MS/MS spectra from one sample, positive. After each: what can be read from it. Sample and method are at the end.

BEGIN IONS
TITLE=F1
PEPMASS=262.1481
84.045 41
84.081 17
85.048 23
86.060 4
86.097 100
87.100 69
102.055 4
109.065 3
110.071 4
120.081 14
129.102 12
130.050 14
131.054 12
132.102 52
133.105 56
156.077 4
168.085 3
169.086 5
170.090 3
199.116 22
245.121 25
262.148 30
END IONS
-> [M+H]+ of C11H20N2O5; a weak lead is gamma-Glutamylleucine, CC(C)CC(NC(=O)CCC(N)C(=O)O)C(=O)O or something close to it. Class: Carboxylic acids and derivatives. What was isolated is the M+1 isotope of that ion. RT 161 s.

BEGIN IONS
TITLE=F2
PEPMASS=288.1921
84.045 6 C4H6NO+
84.081 25 C5H10N+
85.065 3
86.097 24 C5H12N+
88.039 2
102.055 5 C4H8NO2+ (C9H18N2O2 lost)
104.071 4
116.071 3
118.086 30 C5H12NO2+ (C8H14N2O2 lost)
120.081 2
129.102 17 C6H13N2O+ (C7H13NO3 lost)
130.050 3
143.118 100 C7H15N2O+ (C6H11NO3 lost)
148.060 3
159.113 2
171.113 84 C8H15N2O2+ (C5H11NO2 lost)
175.119 10
189.123 54 C8H17N2O3+ (C5H9NO lost)
END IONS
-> Tentative composition C13H26N3O4+. This spectrum alone may not be enough to confirm it. RT 156 s.
Ranked candidates for C13H25N3O4 [M+H]+: CC(=O)NC(CCCCN)C(=O)NC(C(=O)O)C(C)C (in silico) (0.12); something else (0.88)

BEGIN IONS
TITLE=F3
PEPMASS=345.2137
84.044 24 C4H6NO+
84.081 32 C5H10N+
86.097 44 C5H12N+
101.071 10 C4H9N2O+
102.055 6 C4H8NO2+
110.071 6 C5H8N3+
116.071 6 C5H10NO2+
117.102 48 C5H13N2O+
118.086 26 C5H12NO2+
129.102 18 C6H13N2O+
130.050 7 C5H8NO3+
144.066 50 C6H10NO3+
157.134 18 C8H17N2O+ (C7H12N2O4 lost)
161.092 46 C6H13N2O3+ (C9H16N2O2 lost)
183.113 21 C9H15N2O2+ (C6H14N2O3 lost)
194.081 12
211.108 29 C10H15N2O3+ (C5H14N2O2 lost)
228.135 100 C10H18N3O3+ (C5H11NO2 lost)
228.171 7 C11H22N3O2+ (C4H7NO3 lost)
229.118 23 C10H17N2O4+ (C5H12N2O lost)
246.145 11 C10H20N3O4+ (C5H9NO lost)
345.212 6 C15H29N4O5+ (precursor)
END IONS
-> [M+H]+ of C15H28N4O5; a weak lead is Val-Gln-Val, CC(C)C(N)C(=O)NC(CCC(N)=O)C(=O)NC(C(=O)O)C(C)C or something close to it. RT 159 s.
Ranked candidates for C15H28N4O5 [M+H]+: Val-Gln-Val, CC(C)C(N)C(=O)NC(CCC(N)=O)C(=O)NC(C(=O)O)C(C)C (0.18); something else (0.82)

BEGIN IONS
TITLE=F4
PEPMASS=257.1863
80.050 1
84.045 2 C4H6NO+ (C9H19NO2 lost)
84.081 11 C5H10N+ (C8H15NO3 lost)
86.097 15 C5H12N+ (C8H13NO3 lost)
102.055 1 C4H8NO2+ (C9H17NO lost)
110.071 2
116.071 3 C5H10NO2+ (C8H15NO lost)
120.081 2 C8H10N+ (C5H15NO3 lost)
129.102 9 C6H13N2O+ (C7H12O2 lost)
130.086 1
136.075 1 C8H10NO+ (C5H15NO2 lost)
140.069 2
156.077 1
173.093 1 C7H13N2O3+ (C6H12 lost)
175.119 1
193.132 1
209.876 1
211.014 3
211.181 23 C12H23N2O+ (CH2O2 lost)
244.165 1
257.186 100 C13H25N2O3+ (precursor)
END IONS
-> Likely formula C13H24N2O3 ([M+H]+, ion C13H25N2O3+). Class: Carboxylic acids and derivatives. RT 168 s.

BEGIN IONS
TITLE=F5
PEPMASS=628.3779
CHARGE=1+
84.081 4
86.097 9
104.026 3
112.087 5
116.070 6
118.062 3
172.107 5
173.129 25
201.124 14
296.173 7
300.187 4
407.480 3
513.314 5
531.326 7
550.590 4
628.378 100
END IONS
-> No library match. No formula scored well. Low-mass fragments fit 173.129 C8H17N2O2+, 116.070 C5H10NO2+, 112.087 C5H10N3+, 86.097 C5H12N+, 84.081 C5H10N+. Commonly read as 86.097 (leucine or isoleucine immonium), 84.081 (lysine or pipecolate immonium), though other structures fit. RT 175 s.

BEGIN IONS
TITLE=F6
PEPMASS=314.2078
84.045 2
84.081 5 C5H10N+
86.097 15 C5H12N+
110.071 4 C5H8N3+
116.071 100 C5H10NO2+ (C10H18N2O2 lost)
129.102 5 C6H13N2O+ (C9H15NO3 lost)
136.062 5
171.149 51 C9H19N2O+ (C6H9NO3 lost)
199.144 21 C10H19N2O2+ (C5H9NO2 lost)
215.140 5 C10H19N2O3+ (C5H9NO lost)
END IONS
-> [M+H]+ of C15H27N3O4; a weak lead is Val-Val-Pro, CC(C)C(N)C(=O)NC(C(=O)N1CCCC1C(=O)O)C(C)C or something close to it. Class: Carboxylic acids and derivatives. RT 154 s.
Ranked candidates for C15H27N3O4 [M+H]+: Val-Val-Pro, CC(C)C(N)C(=O)NC(C(=O)N1CCCC1C(=O)O)C(C)C (0.67); something else (0.33)

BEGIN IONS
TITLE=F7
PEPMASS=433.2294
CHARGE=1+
84.045 5 C4H6NO+
84.081 9 C5H10N+
86.097 100 C5H12N+
101.071 6 C4H9N2O+
102.055 5 C4H8NO2+
110.071 5 C5H8N3+
128.107 5 C7H14NO+
159.113 33 C7H15N2O2+
173.092 4 C7H13N2O3+
173.129 35 C8H17N2O2+
183.113 9 C9H15N2O2+
187.108 19 C8H15N2O3+
187.144 28 C9H19N2O2+
199.181 5 C11H23N2O+
201.123 27 C9H17N2O3+
215.139 20 C10H19N2O3+
219.134 10 C9H19N2O4+
233.114 12 C9H17N2O5+
233.149 13 C10H21N2O4+
247.129 22 C10H19N2O5+ (C8H14N2O3 lost)
296.198 8 C15H26N3O3+ (C3H7NO5 lost)
300.192 5 C14H26N3O4+ (C4H7NO4 lost)
END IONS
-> Likely formula C18H32N4O8 ([M+H]+, ion C18H33N4O8+). RT 177 s.

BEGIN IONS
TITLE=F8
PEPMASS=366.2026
84.045 6 C4H6NO+
84.081 10 C5H10N+
86.097 34 C5H12N+
102.055 5 C4H8NO2+
110.071 4
120.044 3
120.081 100 C8H10N+
125.071 7 C6H9N2O+
129.102 12 C6H13N2O+
130.050 6 C5H8NO3+
136.076 57 C8H10NO+
148.061 3
219.149 40 C13H19N2O+ (C5H9NO4 lost)
226.156 4 C11H20N3O2+ (C7H8O3 lost)
247.144 12 C14H19N2O2+ (C4H9NO3 lost)
249.124 12 C13H17N2O3+ (C5H11NO2 lost)
249.160 27 C14H21N2O2+ (C4H7NO3 lost)
251.135 3
253.118 6 C12H17N2O4+ (C6H11NO lost)
267.134 7 C13H19N2O4+ (C5H9NO lost)
277.155 6 C15H21N2O3+ (C3H7NO2 lost)
348.193 6 C18H26N3O4+ (H2O lost)
END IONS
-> [M+H]+ of C18H27N3O5; a weak lead is Leu-Ala-Tyr, CC(C)CC(N)C(=O)NC(C)C(=O)NC(Cc1ccc(O)cc1)C(=O)O or something close to it. Class: Polypeptides. RT 178 s.

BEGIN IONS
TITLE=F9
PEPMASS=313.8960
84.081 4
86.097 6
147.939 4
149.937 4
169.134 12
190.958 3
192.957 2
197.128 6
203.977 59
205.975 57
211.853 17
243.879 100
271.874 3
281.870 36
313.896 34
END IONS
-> Likely inorganic or metal-containing ion. RT 169 s.

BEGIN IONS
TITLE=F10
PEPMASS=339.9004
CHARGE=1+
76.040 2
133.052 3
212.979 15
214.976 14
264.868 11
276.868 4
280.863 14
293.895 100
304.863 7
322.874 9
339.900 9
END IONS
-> Likely inorganic or metal-containing ion. RT 179 s.

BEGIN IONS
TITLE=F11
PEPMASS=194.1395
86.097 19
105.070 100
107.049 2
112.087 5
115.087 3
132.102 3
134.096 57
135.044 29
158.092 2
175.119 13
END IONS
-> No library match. No formula scored well. Low-mass fragments fit 134.096 C9H12N+, 112.087 C5H10N3+, 86.097 C5H12N+. Commonly read as 86.097 (leucine or isoleucine immonium), though other structures fit. RT 168 s.

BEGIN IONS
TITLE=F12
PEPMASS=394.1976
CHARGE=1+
84.045 3
84.081 3
86.097 7 C5H12N+
120.081 100 C8H10N+
130.050 3
148.061 13 C5H10NO4+
219.149 63 C13H19N2O+ (C6H9NO5 lost)
247.146 19
295.129 8 C14H19N2O5+ (C5H9NO lost)
END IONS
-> Likely Val-Phe-Glu, CC(C)C(N)C(=O)NC(Cc1ccccc1)C(=O)NC(CCC(=O)O)C(=O)O or a close isomer (C19H27N3O6, [M+H]+). Class: Polypeptides. RT 172 s.
Ranked candidates for C19H27N3O6 [M+H]+: Val-Phe-Glu, CC(C)C(N)C(=O)NC(Cc1ccccc1)C(=O)NC(CCC(=O)O)C(=O)O (0.70); Phe-Val-Glu, CC(C)C(NC(=O)C(N)Cc1ccccc1)C(=O)NC(CCC(=O)O)C(=O)O (0.04); something else (0.26)

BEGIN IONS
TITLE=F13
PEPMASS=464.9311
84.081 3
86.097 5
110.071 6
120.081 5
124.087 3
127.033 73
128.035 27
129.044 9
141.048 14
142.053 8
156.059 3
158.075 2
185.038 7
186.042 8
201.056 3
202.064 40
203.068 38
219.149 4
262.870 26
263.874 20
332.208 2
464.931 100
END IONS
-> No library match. No formula scored well. Low-mass fragments fit 120.081 C8H10N+, 110.071 C5H8N3+, 86.097 C5H12N+. RT 174 s.

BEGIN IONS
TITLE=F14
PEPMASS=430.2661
84.045 9 C4H6NO+
84.081 30 C5H10N+
86.097 100 C5H12N+
116.071 6 C5H10NO2+
129.102 41 C6H13N2O+
131.118 12 C6H15N2O+
147.076 5 C5H11N2O3+
157.097 11 C7H13N2O2+
171.113 9 C8H15N2O2+
175.109 9 C7H15N2O3+
199.181 8 C11H23N2O+
202.083 12 C7H12N3O4+
203.102 8 C8H15N2O4+
204.098 5 C7H14N3O4+
211.144 6 C11H19N2O2+
229.155 7 C11H21N2O3+
242.150 24 C11H20N3O3+ (C8H16N2O3 lost)
242.186 8 C12H24N3O2+ (C7H12N2O4 lost)
256.166 19 C12H22N3O3+ (C7H14N2O3 lost)
269.129 5 C16H17N2O2+ (C3H19N3O4 lost)
315.134 8
385.137 16
END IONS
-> Tentative composition C19H36N5O6+. This ion alone may not settle the call. RT 181 s.

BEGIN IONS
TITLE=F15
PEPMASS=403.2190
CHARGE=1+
86.097 100 C5H12N+
129.102 5 C6H13N2O+
132.102 3
143.118 15 C7H15N2O+
159.077 3
171.113 11 C8H15N2O2+
173.092 3
175.108 3
177.087 15 C6H13N2O4+
187.108 6 C8H15N2O3+
199.181 27 C11H23N2O+
201.087 4 C8H13N2O4+
201.123 6 C9H17N2O3+
203.139 3
215.138 4
227.176 10 C12H23N2O2+ (C5H8N2O5 lost)
229.119 3
233.114 4
233.150 4
247.129 3
272.161 4 C12H22N3O4+ (C5H9NO3 lost)
385.247 5
END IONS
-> Likely formula C17H30N4O7 ([M+H]+, ion C17H31N4O7+). RT 173 s.

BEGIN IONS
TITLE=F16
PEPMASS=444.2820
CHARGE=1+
84.045 19 C4H6NO+
84.081 20 C5H10N+
86.097 100 C5H12N+
102.055 10 C4H8NO2+
116.071 11 C5H10NO2+
120.044 19 C7H6NO+
129.102 59 C6H13N2O+
133.061 48 C4H9N2O3+
143.118 18 C7H15N2O+
144.081 75 C10H10N+
147.076 13 C5H11N2O3+
161.108 10 C10H13N2+
171.113 28 C8H15N2O2+
171.150 17 C9H19N2O+
185.165 51 C10H21N2O+
187.108 9 C8H15N2O3+
199.144 19 C10H19N2O2+
213.160 52 C11H21N2O2+
215.103 11 C9H15N2O4+
229.155 40 C11H21N2O3+
232.129 51 C9H18N3O4+
270.181 19 C13H24N3O3+ (C7H14N2O3 lost)
END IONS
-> Likely formula C20H37N5O6 ([M+H]+, ion C20H38N5O6+). RT 183 s.
Ranked candidates for C20H37N5O6 [M+H]+: CC(C)CC(NC(=O)C(N)C(C)C)C(=O)NC(C(=O)NC(CC(N)=O)C(=O)O)C(C)C (0.11); CC(C)CC(N)C(=O)NC(C(=O)NC(C(=O)NC(CC(N)=O)C(=O)O)C(C)C)C(C)C (in silico) (0.08); CCC(C)C(NC(=O)C(NC(=O)C(N)C(C)C)C(C)C)C(=O)NC(CC(N)=O)C(=O)O (0.06); something else (0.75)

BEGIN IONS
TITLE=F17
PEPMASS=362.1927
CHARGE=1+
84.045 16 C4H6NO+
84.081 6 C5H10N+
86.097 30 C5H12N+
101.071 14 C4H9N2O+
102.055 12 C4H8NO2+
129.102 4
132.102 15 C6H14NO2+
140.071 39 C7H10NO2+
141.066 5 C6H9N2O2+
158.082 5 C7H12NO3+
159.076 6 C6H11N2O3+
168.066 25 C8H10NO3+ (C7H18N2O4 lost)
170.045 5 C7H8NO4+ (C8H20N2O3 lost)
185.092 20 C8H13N2O3+ (C7H15NO4 lost)
186.076 4
197.129 10 C10H17N2O2+ (C5H11NO5 lost)
203.103 100 C8H15N2O4+ (C7H13NO3 lost)
213.087 4
231.098 68 C9H15N2O5+ (C6H13NO2 lost)
243.134 17 C11H19N2O4+ (C4H9NO3 lost)
283.129 5 C13H19N2O5+ (C2H9NO2 lost)
344.187 4
END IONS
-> [M+H]+ of C15H27N3O7; a weak lead is Thr-Glu-Ile, CCC(C)C(NC(=O)C(CCC(=O)O)NC(=O)C(N)C(C)O)C(=O)O or something close to it. Class: Polypeptides. RT 162 s.
Ranked candidates for C15H27N3O7 [M+H]+: Thr-Glu-Leu, CC(C)CC(NC(=O)C(CCC(=O)O)NC(=O)C(N)C(C)O)C(=O)O (0.25); Thr-Glu-Ile, CCC(C)C(NC(=O)C(CCC(=O)O)NC(=O)C(N)C(C)O)C(=O)O (0.09); something else (0.66)

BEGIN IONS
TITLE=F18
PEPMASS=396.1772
84.045 8 C4H6NO+
84.081 6 C5H10N+
86.097 13 C5H12N+
102.055 10 C4H8NO2+
110.071 14 C5H8N3+
120.045 7 C7H6NO+
120.081 100 C8H10N+
130.050 4
136.076 15 C8H10NO+
162.091 4
182.081 5 C9H12NO3+
186.091 9 C12H12NO+
187.108 11 C8H15N2O3+
207.113 19 C11H15N2O2+ (C7H11NO5 lost)
213.087 8 C9H13N2O4+ (C9H13NO3 lost)
215.102 3
231.097 11 C9H15N2O5+ (C9H11NO2 lost)
239.114 3
249.124 39 C13H17N2O3+ (C5H9NO4 lost)
249.160 8 C14H21N2O2+ (C4H5NO5 lost)
277.119 22 C14H17N2O4+ (C4H9NO3 lost)
378.168 4
END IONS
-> [M+H]+ of C18H25N3O7; a weak lead is Phe-Glu-Thr, CC(O)C(NC(=O)C(CCC(=O)O)NC(=O)C(N)Cc1ccccc1)C(=O)O or something close to it. RT 162 s.
Ranked candidates for C18H25N3O7 [M+H]+: Phe-Glu-Thr, CC(O)C(NC(=O)C(CCC(=O)O)NC(=O)C(N)Cc1ccccc1)C(=O)O (0.40); Glu-Phe-Thr, CC(O)C(NC(=O)C(Cc1ccccc1)NC(=O)C(N)CCC(=O)O)C(=O)O (0.20); something else (0.40)

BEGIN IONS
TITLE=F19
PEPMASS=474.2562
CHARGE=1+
84.045 10 C4H6NO+
84.081 54 C5H10N+
86.097 100 C5H12N+
129.102 49 C6H13N2O+
131.118 11 C6H15N2O+
143.118 10 C7H15N2O+
147.077 9 C5H11N2O3+
159.077 8 C6H11N2O3+
171.113 11 C8H15N2O2+
173.092 7 C7H13N2O3+
185.128 8 C9H17N2O2+
185.165 8 C10H21N2O+
187.108 11 C8H15N2O3+
199.143 8 C10H19N2O2+
201.086 11 C8H13N2O4+
201.124 15 C9H17N2O3+
215.139 10 C10H19N2O3+
226.119 10 C10H16N3O3+
229.118 11 C10H17N2O4+
231.097 24 C9H15N2O5+
232.102 20
242.150 16 C11H20N3O3+
END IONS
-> Tentative composition C20H36N5O8+. RT 167 s.

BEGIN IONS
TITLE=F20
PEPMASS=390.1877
84.045 65 C4H6NO+
84.081 9 C5H10N+
86.097 100 C5H12N+
87.100 8
102.055 37 C4H8NO2+
129.066 10 C5H9N2O2+
130.050 11 C5H8NO3+
132.102 85 C6H14NO2+
143.118 10 C7H15N2O+
144.121 6
167.082 14 C8H11N2O2+
171.113 7 C8H15N2O2+
172.117 6
195.077 23 C9H11N2O3+ (C7H17NO5 lost)
197.129 17 C10H17N2O2+ (C6H11NO6 lost)
203.049 5
213.087 21 C9H13N2O4+ (C7H15NO4 lost)
220.138 7
231.098 26 C9H15N2O5+ (C7H13NO3 lost)
241.082 30 C10H13N2O5+ (C6H15NO3 lost)
243.134 33 C11H19N2O4+ (C5H9NO4 lost)
259.093 16 C10H15N2O6+ (C6H13NO2 lost)
END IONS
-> [M+H]+ of C16H27N3O8; a weak lead is Glu-Glu-Leu, CC(C)CC(NC(=O)C(CCC(=O)O)NC(=O)C(N)CCC(=O)O)C(=O)O or something close to it. Class: Polypeptides. RT 162 s.
Ranked candidates for C16H27N3O8 [M+H]+: Glu-Glu-Leu, CC(C)CC(NC(=O)C(CCC(=O)O)NC(=O)C(N)CCC(=O)O)C(=O)O (0.34); Glu-Glu-Ile, CCC(C)C(NC(=O)C(CCC(=O)O)NC(=O)C(N)CCC(=O)O)C(=O)O (0.10); something else (0.56)

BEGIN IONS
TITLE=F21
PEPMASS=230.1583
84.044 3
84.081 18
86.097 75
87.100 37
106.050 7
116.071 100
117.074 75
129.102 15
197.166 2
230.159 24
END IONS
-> [M+H]+ of C11H20N2O3; a weak lead is H-Ile-Pro-OH, CCC(C)C(N)C(=O)N1CCCC1C(=O)O or something close to it. Class: Carboxylic acids and derivatives. What was isolated is the M+1 isotope of that ion. RT 152 s.

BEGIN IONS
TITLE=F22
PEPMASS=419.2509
84.045 3
84.081 7 C5H10N+
86.097 100 C5H12N+
87.055 3
101.071 3
102.055 3
120.066 3
132.102 6 C6H14NO2+
159.113 38 C7H15N2O2+
173.092 3
173.129 11 C8H17N2O2+
187.108 26 C8H15N2O3+
187.144 8 C9H19N2O2+
189.087 5 C7H13N2O4+
201.124 7 C9H17N2O3+
203.139 3
205.118 3
215.139 10 C10H19N2O3+
217.082 4
219.134 5 C9H19N2O4+
233.150 22 C10H21N2O4+ (C8H14N2O3 lost)
300.192 5 C14H26N3O4+ (C4H9NO3 lost)
END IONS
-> Likely formula C18H34N4O7 ([M+H]+, ion C18H35N4O7+). Class: Polypeptides. This scan alone may not settle the call. RT 165 s.

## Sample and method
Organism listed for the study: Coral
MS platform: Q Exactive
Dataset: Coral Organelles
